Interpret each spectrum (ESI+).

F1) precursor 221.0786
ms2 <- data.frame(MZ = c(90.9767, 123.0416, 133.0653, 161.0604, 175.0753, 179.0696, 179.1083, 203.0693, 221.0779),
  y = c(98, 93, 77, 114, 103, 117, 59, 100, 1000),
  annotation = c(NA, "C5H8NaO2+ loss of C5H6O2", "C9H9O+ loss of CH5NaO3", "C10H9O2+ loss of H5NaO2", NA, "C10H11O3+ loss of H3NaO", NA, NA, "C10H14NaO4+ precursor"))
Call: Tentative composition C10H14NaO4+. This scan alone may not settle the call. (p = 0.72). Retention time: 1.0 min.

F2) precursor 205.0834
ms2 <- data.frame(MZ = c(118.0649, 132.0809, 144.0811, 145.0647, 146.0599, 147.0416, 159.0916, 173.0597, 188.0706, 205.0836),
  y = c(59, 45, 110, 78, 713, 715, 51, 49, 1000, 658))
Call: Tentative composition C10H14NaO3+. This scan alone may not settle the call. Some main peaks are unassigned, so the spectrum may be mixed. Retention time: 1.0 min.

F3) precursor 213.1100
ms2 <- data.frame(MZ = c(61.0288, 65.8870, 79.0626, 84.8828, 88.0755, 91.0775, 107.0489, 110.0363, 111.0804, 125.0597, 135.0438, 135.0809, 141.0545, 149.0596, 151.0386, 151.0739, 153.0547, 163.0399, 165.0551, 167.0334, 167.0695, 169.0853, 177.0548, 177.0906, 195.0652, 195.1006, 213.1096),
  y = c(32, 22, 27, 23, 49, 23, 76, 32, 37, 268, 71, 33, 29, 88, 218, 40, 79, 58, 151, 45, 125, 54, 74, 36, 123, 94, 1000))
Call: Tentative composition C9H18NaO4+. The call may need more than this one scan. Retention time: 1.0 min.

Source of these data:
Organism: Homo sapiens
Acquired on: Q Exactive
Sample: time: day 26; clinical group: Staphylococcus aureus device infection; treatment: bacteriophage therapy with antibiotics; method: C18 reverse phase, positive ESI, Q Exactive; extract: ethanol-water (1:1); material: skin swab
Dataset: Bacteriophage
MassIVE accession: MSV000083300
